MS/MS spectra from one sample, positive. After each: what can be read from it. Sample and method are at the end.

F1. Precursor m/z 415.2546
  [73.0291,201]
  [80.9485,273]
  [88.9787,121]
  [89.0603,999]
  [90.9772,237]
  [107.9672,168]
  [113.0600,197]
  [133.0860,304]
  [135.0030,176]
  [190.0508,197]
By mass alone: 113.0600 C6H9O2+, 89.0603 C4H9O2+, 73.0291 C3H5O2+. Commonly read as 89.0603 (polyethylene glycol unit), though other structures fit. Formula: undetermined. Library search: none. tR 1.1 min.

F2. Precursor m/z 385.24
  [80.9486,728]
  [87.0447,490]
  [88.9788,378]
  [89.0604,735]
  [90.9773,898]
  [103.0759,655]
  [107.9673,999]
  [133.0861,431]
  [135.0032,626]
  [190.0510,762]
By mass alone: 103.0759 C5H11O2+, 89.0604 C4H9O2+, 87.0447 C4H7O2+. Commonly read as 89.0604 (polyethylene glycol unit), though other structures fit. Formula: undetermined. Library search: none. tR 1.3 min.

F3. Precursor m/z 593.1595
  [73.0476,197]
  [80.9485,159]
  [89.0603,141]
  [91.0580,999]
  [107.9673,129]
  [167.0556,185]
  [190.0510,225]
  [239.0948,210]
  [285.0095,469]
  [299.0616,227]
By mass alone: 89.0603 C4H9O2+. Formula: undetermined. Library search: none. tR 1.1 min.

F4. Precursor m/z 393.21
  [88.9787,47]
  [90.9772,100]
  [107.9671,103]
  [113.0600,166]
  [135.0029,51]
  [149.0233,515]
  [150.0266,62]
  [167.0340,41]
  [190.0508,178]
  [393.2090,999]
By mass alone: 113.0600 C6H9O2+. Formula: undetermined. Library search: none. tR 1.0 min.

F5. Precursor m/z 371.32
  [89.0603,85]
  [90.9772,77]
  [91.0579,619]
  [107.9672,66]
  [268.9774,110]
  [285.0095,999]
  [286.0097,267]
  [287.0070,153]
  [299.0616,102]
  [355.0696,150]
Likely siloxane background ion. tR 1.2 min.

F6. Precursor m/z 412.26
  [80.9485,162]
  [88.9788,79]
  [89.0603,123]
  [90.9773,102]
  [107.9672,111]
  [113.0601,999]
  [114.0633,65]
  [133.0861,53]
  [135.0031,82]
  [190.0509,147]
By mass alone: 113.0601 C6H9O2+, 89.0603 C4H9O2+. Formula: undetermined. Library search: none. tR 1.1 min.

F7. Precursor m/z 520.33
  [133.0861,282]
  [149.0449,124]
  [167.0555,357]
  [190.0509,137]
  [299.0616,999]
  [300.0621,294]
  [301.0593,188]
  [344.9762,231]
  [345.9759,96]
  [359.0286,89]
Likely siloxane background ion. tR 1.3 min.

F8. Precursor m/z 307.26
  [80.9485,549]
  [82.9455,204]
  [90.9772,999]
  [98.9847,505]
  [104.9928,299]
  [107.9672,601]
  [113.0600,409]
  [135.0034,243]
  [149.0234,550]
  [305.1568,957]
Formula: undetermined. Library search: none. tR 1.2 min.

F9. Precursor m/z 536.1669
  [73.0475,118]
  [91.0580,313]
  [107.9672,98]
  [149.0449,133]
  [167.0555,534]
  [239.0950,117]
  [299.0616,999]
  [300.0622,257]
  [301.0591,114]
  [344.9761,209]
Likely siloxane background ion. tR 1.2 min.

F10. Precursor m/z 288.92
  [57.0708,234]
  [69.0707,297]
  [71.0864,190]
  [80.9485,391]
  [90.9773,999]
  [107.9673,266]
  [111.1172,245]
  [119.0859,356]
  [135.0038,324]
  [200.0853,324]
By mass alone: 71.0864 C5H11+, 69.0707 C5H9+. Formula: undetermined. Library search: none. tR 1.4 min.

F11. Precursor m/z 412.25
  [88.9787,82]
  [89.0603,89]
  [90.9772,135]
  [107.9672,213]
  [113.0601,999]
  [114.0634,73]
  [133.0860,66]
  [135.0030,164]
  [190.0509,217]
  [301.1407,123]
By mass alone: 113.0601 C6H9O2+, 89.0603 C4H9O2+. Formula: undetermined. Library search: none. tR 1.3 min.

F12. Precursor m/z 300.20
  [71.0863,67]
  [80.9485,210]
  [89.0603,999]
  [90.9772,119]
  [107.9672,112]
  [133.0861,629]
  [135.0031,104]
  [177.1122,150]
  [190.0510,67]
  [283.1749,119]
By mass alone: 89.0603 C4H9O2+, 71.0863 C5H11+. Commonly read as 89.0603 (polyethylene glycol unit), though other structures fit. Formula: undetermined. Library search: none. tR 1.1 min.

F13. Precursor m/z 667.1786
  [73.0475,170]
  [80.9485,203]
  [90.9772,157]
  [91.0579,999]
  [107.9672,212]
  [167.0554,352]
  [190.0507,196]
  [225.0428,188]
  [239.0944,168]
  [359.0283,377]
Likely siloxane background ion. tR 1.2 min.

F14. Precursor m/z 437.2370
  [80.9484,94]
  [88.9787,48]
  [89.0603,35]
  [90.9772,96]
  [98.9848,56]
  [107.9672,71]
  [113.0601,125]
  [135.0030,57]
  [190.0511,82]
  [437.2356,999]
By mass alone: 113.0601 C6H9O2+, 89.0603 C4H9O2+. Commonly read as 89.0603 (polyethylene glycol unit), though other structures fit. Formula: undetermined. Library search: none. tR 1.0 min.

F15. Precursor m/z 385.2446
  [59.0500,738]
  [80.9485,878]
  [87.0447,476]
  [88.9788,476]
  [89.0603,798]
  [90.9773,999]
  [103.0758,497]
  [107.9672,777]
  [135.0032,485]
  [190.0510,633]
By mass alone: 103.0758 C5H11O2+, 89.0603 C4H9O2+, 87.0447 C4H7O2+. Commonly read as 89.0603 (polyethylene glycol unit), though other structures fit. Formula: undetermined. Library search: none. tR 1.1 min.

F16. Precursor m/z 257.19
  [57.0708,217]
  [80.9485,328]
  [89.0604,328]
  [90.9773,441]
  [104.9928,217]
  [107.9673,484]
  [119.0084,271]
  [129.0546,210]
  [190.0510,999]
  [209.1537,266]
Formula: undetermined. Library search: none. tR 1.2 min.

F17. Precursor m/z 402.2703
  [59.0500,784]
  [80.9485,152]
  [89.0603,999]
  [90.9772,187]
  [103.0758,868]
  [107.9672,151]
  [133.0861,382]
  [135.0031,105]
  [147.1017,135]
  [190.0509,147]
By mass alone: 103.0758 C5H11O2+, 89.0603 C4H9O2+, 59.0500 C3H7O+. Commonly read as 89.0603 (polyethylene glycol unit), though other structures fit. Formula: undetermined. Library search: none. tR 1.2 min.

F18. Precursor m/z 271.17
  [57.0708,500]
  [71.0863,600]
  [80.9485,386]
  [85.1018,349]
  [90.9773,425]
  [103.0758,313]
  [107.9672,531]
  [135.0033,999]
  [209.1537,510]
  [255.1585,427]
By mass alone: 85.1018 C6H13+, 71.0863 C5H11+. Formula: undetermined. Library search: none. tR 1.1 min.

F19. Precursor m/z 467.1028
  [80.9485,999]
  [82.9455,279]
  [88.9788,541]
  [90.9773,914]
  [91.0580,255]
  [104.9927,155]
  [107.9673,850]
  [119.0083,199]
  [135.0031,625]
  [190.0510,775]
Formula: undetermined. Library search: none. tR 1.3 min.

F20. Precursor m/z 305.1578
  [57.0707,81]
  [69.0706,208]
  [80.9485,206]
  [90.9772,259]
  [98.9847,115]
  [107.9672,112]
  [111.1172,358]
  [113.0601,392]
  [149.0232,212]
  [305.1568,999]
By mass alone: 113.0601 C6H9O2+, 111.1172 C8H15+, 69.0706 C5H9+. Formula: undetermined. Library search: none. tR 1.1 min.

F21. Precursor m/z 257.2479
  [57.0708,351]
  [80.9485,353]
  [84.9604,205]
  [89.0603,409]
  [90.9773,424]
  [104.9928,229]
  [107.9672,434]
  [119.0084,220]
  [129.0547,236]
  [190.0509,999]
By mass alone: 89.0603 C4H9O2+. Commonly read as 89.0603 (polyethylene glycol unit), though other structures fit. Formula: undetermined. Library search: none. tR 1.2 min.

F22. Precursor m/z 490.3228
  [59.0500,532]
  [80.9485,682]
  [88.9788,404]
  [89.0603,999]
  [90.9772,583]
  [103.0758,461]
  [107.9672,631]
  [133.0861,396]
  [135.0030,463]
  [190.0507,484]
By mass alone: 103.0758 C5H11O2+, 89.0603 C4H9O2+, 59.0500 C3H7O+. Commonly read as 89.0603 (polyethylene glycol unit), though other structures fit. Formula: undetermined. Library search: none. tR 1.4 min.

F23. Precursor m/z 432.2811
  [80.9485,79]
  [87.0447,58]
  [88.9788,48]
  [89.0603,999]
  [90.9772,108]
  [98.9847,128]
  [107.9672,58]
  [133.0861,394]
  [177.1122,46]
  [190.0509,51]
By mass alone: 89.0603 C4H9O2+, 87.0447 C4H7O2+. Commonly read as 89.0603 (polyethylene glycol unit), though other structures fit. Formula: undetermined. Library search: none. tR 1.2 min.

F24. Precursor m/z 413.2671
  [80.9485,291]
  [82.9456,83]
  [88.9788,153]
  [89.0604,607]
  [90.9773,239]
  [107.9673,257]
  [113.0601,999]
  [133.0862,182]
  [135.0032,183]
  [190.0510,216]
By mass alone: 113.0601 C6H9O2+, 89.0604 C4H9O2+. Commonly read as 89.0604 (polyethylene glycol unit), though other structures fit. Formula: undetermined. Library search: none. tR 1.3 min.

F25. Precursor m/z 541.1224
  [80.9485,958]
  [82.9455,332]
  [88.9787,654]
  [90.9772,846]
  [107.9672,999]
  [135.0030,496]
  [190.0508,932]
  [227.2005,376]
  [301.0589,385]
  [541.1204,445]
Formula: undetermined. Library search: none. tR 1.4 min.

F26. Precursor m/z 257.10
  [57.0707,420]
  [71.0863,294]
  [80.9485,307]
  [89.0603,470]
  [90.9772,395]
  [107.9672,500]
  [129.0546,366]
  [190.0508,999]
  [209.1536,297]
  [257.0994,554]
By mass alone: 89.0603 C4H9O2+, 71.0863 C5H11+. Commonly read as 89.0603 (polyethylene glycol unit), though other structures fit. Formula: undetermined. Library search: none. tR 1.4 min.

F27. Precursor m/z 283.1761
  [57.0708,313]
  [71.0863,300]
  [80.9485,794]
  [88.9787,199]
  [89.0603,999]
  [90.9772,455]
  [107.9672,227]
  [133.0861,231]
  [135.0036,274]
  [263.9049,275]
By mass alone: 89.0603 C4H9O2+, 71.0863 C5H11+. Commonly read as 89.0603 (polyethylene glycol unit), though other structures fit. Formula: undetermined. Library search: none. tR 1.1 min.

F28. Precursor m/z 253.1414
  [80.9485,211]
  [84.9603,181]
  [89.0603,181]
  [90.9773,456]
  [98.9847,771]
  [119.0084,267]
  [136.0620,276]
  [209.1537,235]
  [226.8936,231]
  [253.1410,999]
By mass alone: 136.0620 C5H6N5+, 89.0603 C4H9O2+. Commonly read as 136.0620 (protonated adenine), 89.0603 (polyethylene glycol unit), though other structures fit. Formula: undetermined. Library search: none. tR 1.2 min.

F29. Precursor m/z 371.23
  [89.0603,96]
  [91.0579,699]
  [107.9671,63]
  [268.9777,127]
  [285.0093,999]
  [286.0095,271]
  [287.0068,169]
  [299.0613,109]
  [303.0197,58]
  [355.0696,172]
Likely siloxane background ion. tR 1.1 min.

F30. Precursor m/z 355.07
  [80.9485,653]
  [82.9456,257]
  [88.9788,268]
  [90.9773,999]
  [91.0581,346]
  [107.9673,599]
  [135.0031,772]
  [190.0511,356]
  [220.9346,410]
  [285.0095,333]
Formula: undetermined. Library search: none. tR 1.3 min.

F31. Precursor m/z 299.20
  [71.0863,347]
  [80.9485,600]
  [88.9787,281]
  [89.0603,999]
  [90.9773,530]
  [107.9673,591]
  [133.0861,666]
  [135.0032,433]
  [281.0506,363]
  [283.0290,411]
By mass alone: 89.0603 C4H9O2+, 71.0863 C5H11+. Commonly read as 89.0603 (polyethylene glycol unit), though other structures fit. Formula: undetermined. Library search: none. tR 1.4 min.

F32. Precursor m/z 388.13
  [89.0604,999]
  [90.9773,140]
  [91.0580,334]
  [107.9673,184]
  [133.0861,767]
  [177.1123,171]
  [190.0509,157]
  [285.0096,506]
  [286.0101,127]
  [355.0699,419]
By mass alone: 89.0604 C4H9O2+. Commonly read as 89.0604 (polyethylene glycol unit), though other structures fit. Formula: undetermined. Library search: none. tR 1.2 min.

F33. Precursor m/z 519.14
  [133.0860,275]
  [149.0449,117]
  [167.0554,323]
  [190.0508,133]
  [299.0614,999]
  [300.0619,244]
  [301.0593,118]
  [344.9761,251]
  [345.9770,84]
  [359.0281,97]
Likely siloxane background ion. tR 1.2 min.

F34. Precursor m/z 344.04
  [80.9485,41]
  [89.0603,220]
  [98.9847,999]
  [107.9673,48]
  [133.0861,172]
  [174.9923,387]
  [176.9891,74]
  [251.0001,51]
By mass alone: 89.0603 C4H9O2+. Commonly read as 89.0603 (polyethylene glycol unit), though other structures fit. Formula: undetermined. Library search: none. tR 1.1 min.

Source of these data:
Species: Theonella swinhoei
Acquired on: Q Exactive
Sample metadata: material: whole sponge; strain: yellow chemotype
Data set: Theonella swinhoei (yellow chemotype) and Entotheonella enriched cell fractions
